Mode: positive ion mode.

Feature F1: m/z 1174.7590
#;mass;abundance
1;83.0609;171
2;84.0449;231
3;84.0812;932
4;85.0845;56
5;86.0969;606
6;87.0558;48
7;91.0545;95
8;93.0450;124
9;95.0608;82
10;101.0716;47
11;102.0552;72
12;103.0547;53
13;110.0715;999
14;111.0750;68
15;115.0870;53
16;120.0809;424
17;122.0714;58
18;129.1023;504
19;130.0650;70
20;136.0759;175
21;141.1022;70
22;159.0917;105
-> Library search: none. No formula scored well. Low-mass fragments fit 159.0917 C10H11N2+, 130.0650 C9H8N+, 122.0714 C6H8N3+, 120.0809 C8H10N+, 115.0870 C5H11N2O+, 110.0715 C5H8N3+, 103.0547 C8H7+, 102.0552 C4H8NO2+, 95.0608 C5H7N2+, 93.0450 C5H5N2+, 91.0545 C7H7+, 86.0969 C5H12N+, 84.0812 C5H10N+, 84.0449 C4H6NO+, 83.0609 C4H7N2+. Possible markers: 120.0809 (phenylalanine immonium), 110.0715 (histidine immonium), 84.0812 (lysine or pipecolate immonium). tR 5.9 min.

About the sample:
Species: Golden Syrian hamster
Mass spectrometer: Q Exactive Plus
Run details: material: spleen; treatment: antibiotics; health: infected with Leishmania donovani; method: C8 column, positive mode, Q Exactive Plus
Study: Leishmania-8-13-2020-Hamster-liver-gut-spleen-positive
